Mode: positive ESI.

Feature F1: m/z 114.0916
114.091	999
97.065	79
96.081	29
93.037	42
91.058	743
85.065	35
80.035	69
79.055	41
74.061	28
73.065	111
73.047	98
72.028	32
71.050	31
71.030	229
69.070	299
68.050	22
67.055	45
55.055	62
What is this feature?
By mass alone: 97.065 C6H9O+, 73.065 C4H9O+, 69.070 C5H9+, 67.055 C5H7+, 55.055 C4H7+. No formula scored well. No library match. Retention 8.8 min.

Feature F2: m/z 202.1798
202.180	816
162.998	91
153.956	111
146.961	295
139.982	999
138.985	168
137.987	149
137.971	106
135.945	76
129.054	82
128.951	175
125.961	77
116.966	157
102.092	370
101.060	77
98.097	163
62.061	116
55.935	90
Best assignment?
By mass alone: 102.092 C5H12NO+, 101.060 C5H9O2+, 98.097 C6H12N+, 62.061 C2H8NO+. No formula scored well. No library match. Retention 8.8 min.

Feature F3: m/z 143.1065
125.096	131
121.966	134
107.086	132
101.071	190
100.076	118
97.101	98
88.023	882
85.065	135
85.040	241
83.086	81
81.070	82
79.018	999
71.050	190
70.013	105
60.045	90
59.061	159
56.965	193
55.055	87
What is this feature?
By mass alone: 101.071 C4H9N2O+, 100.076 C5H10NO+, 97.101 C7H13+, 85.065 C5H9O+, 85.040 C3H5N2O+, 83.086 C6H11+, 81.070 C6H9+, 71.050 C4H7O+, 55.055 C4H7+. No formula scored well. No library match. Retention 8.8 min.

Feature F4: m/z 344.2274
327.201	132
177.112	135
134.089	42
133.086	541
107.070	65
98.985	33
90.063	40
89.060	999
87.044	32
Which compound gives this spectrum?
By mass alone: 107.070 C4H11O3+, 89.060 C4H9O2+. Often a marker: 89.060 (polyethylene glycol unit); isomers are possible. No formula scored well. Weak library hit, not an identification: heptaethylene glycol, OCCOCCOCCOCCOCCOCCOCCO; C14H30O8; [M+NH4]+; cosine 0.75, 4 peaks. Retention 8.8 min.

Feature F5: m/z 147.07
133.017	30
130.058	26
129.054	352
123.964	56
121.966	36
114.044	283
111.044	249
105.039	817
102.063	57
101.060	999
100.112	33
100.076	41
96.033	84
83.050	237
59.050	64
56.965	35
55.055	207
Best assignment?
By mass alone: 55.055 C4H7+. No formula scored well. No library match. Retention 8.8 min.

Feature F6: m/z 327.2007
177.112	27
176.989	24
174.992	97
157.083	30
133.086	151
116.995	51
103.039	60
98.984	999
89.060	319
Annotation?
By mass alone: 103.039 C4H7O3+, 89.060 C4H9O2+. Often a marker: 89.060 (polyethylene glycol unit); isomers are possible. No formula scored well. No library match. Retention 8.9 min.

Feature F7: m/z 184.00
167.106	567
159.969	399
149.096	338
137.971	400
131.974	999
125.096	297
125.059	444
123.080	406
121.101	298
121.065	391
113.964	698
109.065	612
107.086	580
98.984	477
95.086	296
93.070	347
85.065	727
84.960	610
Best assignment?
No formula scored well. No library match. Retention 8.9 min.

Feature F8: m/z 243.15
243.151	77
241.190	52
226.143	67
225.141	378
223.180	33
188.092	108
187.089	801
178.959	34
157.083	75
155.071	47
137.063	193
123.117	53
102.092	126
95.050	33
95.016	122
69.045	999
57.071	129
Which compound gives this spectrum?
By mass alone: 123.117 C9H15+, 69.045 C3H5N2+, 57.071 C4H9+. No formula scored well. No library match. Retention 8.9 min.

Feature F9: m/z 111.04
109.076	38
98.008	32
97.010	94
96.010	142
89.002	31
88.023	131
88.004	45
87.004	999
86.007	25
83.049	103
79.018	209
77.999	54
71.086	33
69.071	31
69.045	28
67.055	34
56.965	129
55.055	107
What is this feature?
No formula scored well. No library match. Retention 8.9 min.

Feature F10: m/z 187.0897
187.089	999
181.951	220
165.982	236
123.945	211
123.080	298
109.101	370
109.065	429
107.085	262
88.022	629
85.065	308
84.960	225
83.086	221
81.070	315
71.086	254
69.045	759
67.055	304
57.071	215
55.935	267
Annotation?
By mass alone: 109.101 C8H13+, 109.065 C7H9O+, 107.085 C8H11+, 85.065 C5H9O+, 83.086 C6H11+, 81.070 C6H9+, 71.086 C5H11+, 69.045 C3H5N2+, 67.055 C5H7+, 57.071 C4H9+. No formula scored well. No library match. Retention 8.9 min.

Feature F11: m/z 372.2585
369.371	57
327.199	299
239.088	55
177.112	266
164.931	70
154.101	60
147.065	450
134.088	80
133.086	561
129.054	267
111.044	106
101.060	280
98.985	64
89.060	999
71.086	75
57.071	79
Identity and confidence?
By mass alone: 101.060 C5H9O2+, 89.060 C4H9O2+, 71.086 C5H11+, 57.071 C4H9+. Often a marker: 89.060 (polyethylene glycol unit); isomers are possible. No formula scored well. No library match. Retention 8.9 min.

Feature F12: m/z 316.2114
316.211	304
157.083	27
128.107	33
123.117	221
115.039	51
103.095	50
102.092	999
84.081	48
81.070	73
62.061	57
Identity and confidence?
By mass alone: 123.117 C9H15+, 115.039 C5H7O3+, 102.092 C5H12NO+, 81.070 C6H9+, 62.061 C2H8NO+. No formula scored well. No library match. Retention 8.9 min.

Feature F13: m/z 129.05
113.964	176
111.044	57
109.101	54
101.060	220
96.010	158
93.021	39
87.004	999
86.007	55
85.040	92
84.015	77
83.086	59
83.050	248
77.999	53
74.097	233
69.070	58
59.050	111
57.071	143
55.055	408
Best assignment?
By mass alone: 69.070 C5H9+, 55.055 C4H7+. No formula scored well. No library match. Retention 8.9 min.

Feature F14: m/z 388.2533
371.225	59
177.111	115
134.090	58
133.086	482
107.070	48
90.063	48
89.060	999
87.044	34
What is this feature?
By mass alone: 89.060 C4H9O2+. Often a marker: 89.060 (polyethylene glycol unit); isomers are possible. No formula scored well. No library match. Retention 9.1 min.

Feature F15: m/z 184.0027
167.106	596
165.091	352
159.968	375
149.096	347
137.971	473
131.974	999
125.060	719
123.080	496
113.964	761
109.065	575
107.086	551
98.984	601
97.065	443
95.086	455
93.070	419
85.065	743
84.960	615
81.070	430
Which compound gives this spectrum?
No formula scored well. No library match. Retention 9.1 min.

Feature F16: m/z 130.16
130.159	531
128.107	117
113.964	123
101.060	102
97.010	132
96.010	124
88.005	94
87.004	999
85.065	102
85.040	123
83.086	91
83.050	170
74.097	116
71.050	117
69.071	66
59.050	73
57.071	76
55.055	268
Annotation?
By mass alone: 74.097 C4H12N+, 57.071 C4H9+. No formula scored well. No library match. Retention 9.1 min.

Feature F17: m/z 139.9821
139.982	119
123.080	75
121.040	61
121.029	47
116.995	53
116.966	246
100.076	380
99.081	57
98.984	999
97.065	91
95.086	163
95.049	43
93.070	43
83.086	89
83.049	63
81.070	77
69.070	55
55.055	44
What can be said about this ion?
No formula scored well. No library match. Retention 9.1 min.

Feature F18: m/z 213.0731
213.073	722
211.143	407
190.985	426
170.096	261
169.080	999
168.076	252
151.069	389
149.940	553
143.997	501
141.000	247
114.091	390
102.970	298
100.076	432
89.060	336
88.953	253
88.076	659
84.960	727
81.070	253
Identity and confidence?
By mass alone: 89.060 C4H9O2+, 81.070 C6H9+. Often a marker: 89.060 (polyethylene glycol unit); isomers are possible. No formula scored well. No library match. Retention 9.1 min.

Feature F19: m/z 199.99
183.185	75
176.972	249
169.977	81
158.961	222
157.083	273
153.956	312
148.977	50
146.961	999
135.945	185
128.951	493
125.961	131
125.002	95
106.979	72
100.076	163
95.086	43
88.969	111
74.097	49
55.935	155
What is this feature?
Reads as inorganic or metal-containing ion. Retention 9.1 min.

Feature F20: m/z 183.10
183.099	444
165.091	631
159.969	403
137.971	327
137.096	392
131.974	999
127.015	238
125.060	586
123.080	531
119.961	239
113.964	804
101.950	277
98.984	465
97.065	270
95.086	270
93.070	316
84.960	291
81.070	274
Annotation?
By mass alone: 125.060 C7H9O2+, 97.065 C6H9O+, 95.086 C7H11+, 93.070 C7H9+. No formula scored well. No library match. Retention 9.1 min.

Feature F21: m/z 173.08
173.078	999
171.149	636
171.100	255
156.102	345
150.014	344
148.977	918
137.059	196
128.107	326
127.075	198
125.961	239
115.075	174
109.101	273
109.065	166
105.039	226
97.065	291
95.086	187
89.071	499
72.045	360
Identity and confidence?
By mass alone: 115.075 C6H11O2+, 109.065 C7H9O+, 97.065 C6H9O+, 95.086 C7H11+. No formula scored well. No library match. Retention 9.1 min.

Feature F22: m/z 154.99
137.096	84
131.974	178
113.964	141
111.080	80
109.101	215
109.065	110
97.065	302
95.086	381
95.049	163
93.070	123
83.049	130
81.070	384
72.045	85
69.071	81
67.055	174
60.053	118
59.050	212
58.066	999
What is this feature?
No formula scored well. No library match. Retention 9.2 min.

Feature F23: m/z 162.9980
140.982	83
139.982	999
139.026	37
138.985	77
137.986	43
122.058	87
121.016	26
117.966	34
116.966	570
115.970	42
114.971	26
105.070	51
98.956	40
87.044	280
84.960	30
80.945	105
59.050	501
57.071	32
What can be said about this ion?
No formula scored well. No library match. Retention 9.2 min.

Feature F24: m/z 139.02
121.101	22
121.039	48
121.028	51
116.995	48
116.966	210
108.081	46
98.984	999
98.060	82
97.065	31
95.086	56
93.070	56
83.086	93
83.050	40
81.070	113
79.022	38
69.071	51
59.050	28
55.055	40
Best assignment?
No formula scored well. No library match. Retention 9.2 min.

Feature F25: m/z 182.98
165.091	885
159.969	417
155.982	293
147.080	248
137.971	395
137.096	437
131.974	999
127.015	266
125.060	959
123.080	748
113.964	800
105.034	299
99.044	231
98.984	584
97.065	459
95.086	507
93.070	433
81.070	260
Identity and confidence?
No formula scored well. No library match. Retention 9.2 min.

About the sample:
Sample origin: Streptomyces griseoflavus
MS platform: Q Exactive
Preparation in this study: LC-purified hormaomycin analysed on a Q Exactive mass spectrometer.
Method: Q Exactive
Run type: standard
Material: hormaomycin (LC purified)
Strain: W384
Study: hormaomycin (Streptomyces griseoflavus W384)
